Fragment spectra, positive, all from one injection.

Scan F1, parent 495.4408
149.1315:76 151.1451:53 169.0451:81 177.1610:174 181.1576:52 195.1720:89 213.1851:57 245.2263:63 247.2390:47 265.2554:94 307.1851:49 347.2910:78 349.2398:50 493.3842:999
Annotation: Tentative composition C31H59O4+. Some main peaks are unassigned, so the spectrum may be mixed. tR 6.2 min.

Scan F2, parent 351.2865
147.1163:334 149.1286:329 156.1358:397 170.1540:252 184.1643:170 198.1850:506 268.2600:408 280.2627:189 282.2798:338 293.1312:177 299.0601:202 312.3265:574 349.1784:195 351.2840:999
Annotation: Tentative composition C20H40NaO3+. This ion alone may not settle the call. Some main peaks are unassigned, so the spectrum may be mixed. tR 5.3 min.

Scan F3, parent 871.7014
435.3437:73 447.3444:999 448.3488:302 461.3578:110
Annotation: Tentative composition C52H96NaO8+. This ion alone may not settle the call. tR 6.2 min.
Fragment ions: 435.3437 = C27H47O4+ | 447.3444 = C28H47O4+

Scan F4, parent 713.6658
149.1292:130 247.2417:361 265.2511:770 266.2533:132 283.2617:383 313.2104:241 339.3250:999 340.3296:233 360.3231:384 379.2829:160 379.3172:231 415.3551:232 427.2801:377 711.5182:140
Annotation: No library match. No confident formula. tR 5.4 min.

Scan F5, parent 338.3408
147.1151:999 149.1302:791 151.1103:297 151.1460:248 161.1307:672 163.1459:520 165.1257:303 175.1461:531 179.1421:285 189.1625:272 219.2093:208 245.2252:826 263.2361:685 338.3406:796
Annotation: C22H44NO+; most likely C22H43NO as [M+H]+. No structure assigned. tR 5.5 min.

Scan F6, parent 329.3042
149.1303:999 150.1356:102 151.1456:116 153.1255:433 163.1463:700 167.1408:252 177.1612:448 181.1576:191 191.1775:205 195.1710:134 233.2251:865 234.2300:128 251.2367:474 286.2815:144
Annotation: Tentative composition C20H41O3+. This scan alone may not settle the call. Some main peaks are unassigned, so the spectrum may be mixed. tR 5.5 min.

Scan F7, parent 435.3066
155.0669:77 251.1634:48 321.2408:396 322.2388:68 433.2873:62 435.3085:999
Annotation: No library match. Formula candidates: C21H43N2O7+ (54% of fragment height). tR 3.9 min.

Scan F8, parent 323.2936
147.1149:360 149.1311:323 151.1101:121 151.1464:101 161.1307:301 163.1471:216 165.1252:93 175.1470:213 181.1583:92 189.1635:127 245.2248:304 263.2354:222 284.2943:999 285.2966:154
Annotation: Composition C21H39O2+; not identified further. Class: Fatty Acyls. tR 4.5 min.
Fragment ions: 147.1149 = C11H15+ | 149.1311 = C11H17+ | 151.1101 = C10H15O+ | 151.1464 = C11H19+ | 161.1307 = C12H17+ | 163.1471 = C12H19+ | 175.1470 = C13H19+ | 181.1583 = C12H21O+ | 245.2248 = C18H29+ (loss of C3H10O2) | 263.2354 = C18H31O+ (loss of C3H8O)

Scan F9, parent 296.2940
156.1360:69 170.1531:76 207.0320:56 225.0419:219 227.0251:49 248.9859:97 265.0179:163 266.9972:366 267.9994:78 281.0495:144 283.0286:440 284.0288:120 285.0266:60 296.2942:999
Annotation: Composition C19H38NO+; not identified further. This scan alone may not settle the call. Some main peaks are unassigned, so the spectrum may be mixed. tR 4.9 min.

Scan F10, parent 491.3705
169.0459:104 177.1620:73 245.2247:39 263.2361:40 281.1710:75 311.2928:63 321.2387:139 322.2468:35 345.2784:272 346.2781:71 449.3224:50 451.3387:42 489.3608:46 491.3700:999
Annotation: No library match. No confident formula. tR 5.9 min.

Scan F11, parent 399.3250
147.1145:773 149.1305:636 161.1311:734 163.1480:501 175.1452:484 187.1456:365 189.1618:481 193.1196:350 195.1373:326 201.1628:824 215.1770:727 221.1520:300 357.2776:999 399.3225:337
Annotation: Tentative composition C27H43O2+. Class: Steroids and steroid derivatives. tR 3.7 min.
Fragment ions: 149.1305 = C11H17+ | 161.1311 = C12H17+ | 189.1618 = C14H21+ | 195.1373 = C12H19O2+ | 201.1628 = C15H21+ | 215.1770 = C16H23+ | 221.1520 = C14H21O2+ | 357.2776 = C24H37O2+ (loss of C3H6) | 399.3225 = C27H43O2+ (precursor)

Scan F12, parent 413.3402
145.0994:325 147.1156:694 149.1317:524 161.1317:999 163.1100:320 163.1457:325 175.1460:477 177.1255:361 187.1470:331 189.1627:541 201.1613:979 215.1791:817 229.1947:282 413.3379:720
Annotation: Tentative composition C28H45O2+. This scan alone may not settle the call. tR 4.2 min.
Fragment ions: 145.0994 = C11H13+ | 147.1156 = C11H15+ | 149.1317 = C11H17+ | 161.1317 = C12H17+ | 163.1100 = C11H15O+ | 175.1460 = C13H19+ | 177.1255 = C12H17O+ | 187.1470 = C14H19+ | 189.1627 = C14H21+ | 413.3379 = C28H45O2+ (precursor)

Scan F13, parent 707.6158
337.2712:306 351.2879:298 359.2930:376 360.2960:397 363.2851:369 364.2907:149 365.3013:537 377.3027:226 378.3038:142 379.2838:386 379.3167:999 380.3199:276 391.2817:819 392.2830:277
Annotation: Tentative composition C42H84NaO6+. This scan alone may not settle the call. tR 5.1 min.
Fragment ions: 337.2712 = C21H37O3+ | 351.2879 = C22H39O3+ | 359.2930 = C24H39O2+ | 377.3027 = C24H41O3+

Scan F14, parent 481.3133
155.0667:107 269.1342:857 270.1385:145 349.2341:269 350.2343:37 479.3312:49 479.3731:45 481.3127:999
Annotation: C25H46NaO7+; most likely C25H46O7 as [M+Na]+. No structure assigned. tR 4.1 min.
Fragment ions: 155.0667 = C6H12NaO3+ | 269.1342 = C12H22NaO5+ | 349.2341 = C19H34NaO4+ | 481.3127 = C25H46NaO7+ (precursor)

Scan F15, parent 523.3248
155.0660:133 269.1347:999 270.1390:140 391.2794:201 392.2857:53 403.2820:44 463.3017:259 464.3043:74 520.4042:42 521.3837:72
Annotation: C27H48NaO8+; most likely C27H48O8 as [M+Na]+. No structure assigned. This scan alone may not settle the call. tR 5.1 min.
Fragment ions: 155.0660 = C6H12NaO3+ | 269.1347 = C12H22NaO5+ | 391.2794 = C22H40NaO4+ | 403.2820 = C25H39O4+
Ranked candidates for C27H48O8 [M+Na]+: 2,3-diacetyloxypropyl 12-acetyloxyoctadecanoate, CCCCCCC(CCCCCCCCCCC(=O)OCC(COC(C)=O)OC(C)=O)OC(C)=O: 0.30 | 1,3-diacetyloxypropan-2-yl 12-acetyloxyoctadecanoate, CCCCCCC(CCCCCCCCCCC(=O)OC(COC(C)=O)COC(C)=O)OC(C)=O: 0.06 | CCCCCCCC(CCCCCCCCCC(=O)OCC(COC(C)=O)OC(C)=O)OC(C)=O: 0.05 | 2,3-diacetyloxypropyl 3-acetyloxyoctadecanoate, CCCCCCCCCCCCCCCC(CC(=O)OCC(COC(C)=O)OC(C)=O)OC(C)=O: 0.03 | not listed: 0.56

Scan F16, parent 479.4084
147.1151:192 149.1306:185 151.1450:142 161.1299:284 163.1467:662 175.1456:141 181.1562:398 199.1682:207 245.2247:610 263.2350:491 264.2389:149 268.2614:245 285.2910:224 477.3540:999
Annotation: Composition C30H55O4+; not identified further. tR 5.6 min.

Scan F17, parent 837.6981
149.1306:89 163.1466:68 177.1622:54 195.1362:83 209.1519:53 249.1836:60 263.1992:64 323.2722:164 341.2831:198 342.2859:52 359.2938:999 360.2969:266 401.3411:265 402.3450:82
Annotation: Tentative composition C54H93O6+. tR 5.2 min.

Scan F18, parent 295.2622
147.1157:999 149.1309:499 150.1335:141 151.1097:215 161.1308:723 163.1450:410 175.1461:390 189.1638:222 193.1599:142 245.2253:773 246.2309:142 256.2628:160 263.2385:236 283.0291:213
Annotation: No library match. Formula candidates: C19H35O2+ (37% of fragment height). By mass alone: 149.1309 C11H17+. tR 4.0 min.

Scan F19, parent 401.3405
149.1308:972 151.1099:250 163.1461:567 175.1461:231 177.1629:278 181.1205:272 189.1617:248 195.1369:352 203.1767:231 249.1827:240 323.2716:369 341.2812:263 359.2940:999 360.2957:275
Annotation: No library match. No confident formula. By mass alone: 149.1308 C11H17+. tR 5.2 min.

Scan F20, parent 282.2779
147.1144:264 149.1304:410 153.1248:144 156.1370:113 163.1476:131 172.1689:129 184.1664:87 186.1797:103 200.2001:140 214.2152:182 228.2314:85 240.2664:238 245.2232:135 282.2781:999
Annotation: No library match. No confident formula. Precursor loses C2H2O to 240.2664. By mass alone: 172.1689 C10H22NO+, 156.1370 C9H18NO+. tR 4.1 min.

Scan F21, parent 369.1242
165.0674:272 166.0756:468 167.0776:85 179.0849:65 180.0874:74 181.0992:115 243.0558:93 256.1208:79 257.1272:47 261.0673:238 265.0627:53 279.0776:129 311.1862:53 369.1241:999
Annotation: Tentative composition C21H22O4P+. This scan alone may not settle the call. tR 3.6 min.
Fragment ions: 166.0756 = C13H10+• | 179.0849 = C14H11+ | 181.0992 = C14H13+ | 279.0776 = C21H11O+ (loss of H11O3P) | 369.1241 = C21H22O4P+ (precursor)
Ranked candidates for C21H21O4P [M+H]+: Tri-o-tolyl phosphate, Cc1ccccc1OP(=O)(Oc1ccccc1C)Oc1ccccc1C: 0.15 | Tris(4-methylphenyl) phosphate, Cc1ccc(OP(=O)(Oc2ccc(C)cc2)Oc2ccc(C)cc2)cc1: 0.10 | Tri-m-Tolyl Phosphate, Cc1cccc(OP(=O)(Oc2cccc(C)c2)Oc2cccc(C)c2)c1: 0.09 | not listed: 0.66

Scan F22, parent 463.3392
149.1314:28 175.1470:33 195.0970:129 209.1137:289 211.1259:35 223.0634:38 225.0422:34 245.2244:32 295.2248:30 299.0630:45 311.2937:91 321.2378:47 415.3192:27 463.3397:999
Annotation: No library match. No confident formula. By mass alone: 149.1314 C11H17+. tR 5.3 min.

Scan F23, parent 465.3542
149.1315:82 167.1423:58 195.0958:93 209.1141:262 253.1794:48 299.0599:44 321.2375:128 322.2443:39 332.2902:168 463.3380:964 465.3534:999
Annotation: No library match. No confident formula. By mass alone: 167.1423 C11H19O+, 149.1315 C11H17+. tR 5.3 min.

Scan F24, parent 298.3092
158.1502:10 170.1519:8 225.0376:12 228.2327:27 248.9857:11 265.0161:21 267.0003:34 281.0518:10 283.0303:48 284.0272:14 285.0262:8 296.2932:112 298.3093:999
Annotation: Tentative composition C19H40NO+. tR 4.8 min.

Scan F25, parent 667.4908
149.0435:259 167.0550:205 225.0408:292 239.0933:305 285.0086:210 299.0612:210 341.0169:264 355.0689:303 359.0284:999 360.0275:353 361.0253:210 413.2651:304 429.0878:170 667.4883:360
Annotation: Likely siloxane background ion. tR 6.0 min.

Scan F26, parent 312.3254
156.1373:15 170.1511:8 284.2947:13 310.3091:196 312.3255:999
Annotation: Tentative composition C20H42NO+. tR 5.3 min.

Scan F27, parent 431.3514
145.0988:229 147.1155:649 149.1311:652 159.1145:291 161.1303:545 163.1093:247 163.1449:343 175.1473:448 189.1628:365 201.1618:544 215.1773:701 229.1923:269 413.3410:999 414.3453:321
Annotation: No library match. No confident formula. By mass alone: 149.1311 C11H17+, 147.1155 C11H15+. tR 4.2 min.

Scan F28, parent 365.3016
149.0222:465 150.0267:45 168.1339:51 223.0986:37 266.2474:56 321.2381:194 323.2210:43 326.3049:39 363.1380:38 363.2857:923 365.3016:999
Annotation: Composition C21H42NaO3+; not identified further. This ion alone may not settle the call. tR 5.1 min.

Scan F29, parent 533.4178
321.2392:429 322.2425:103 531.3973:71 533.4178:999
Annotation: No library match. Formula candidates: C31H58NaO5+ (59% of fragment height). tR 5.9 min.

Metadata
Instrument: maXis
Preparation in this study: Chemically synthesized acyl ester mixtures; LC-MS/MS on Bruker maXis HD Q-ToF, Kinetex polar C18 column, water/acetonitrile with 0.1% formic acid gradient, positive mode.
Method: LC-MS/MS, maXis Q-ToF, positive mode
Run type: standard
Material: synthetic acyl ester mixture with fatty acid C18:0
Data set: Synthetic mixtures of acyl esters
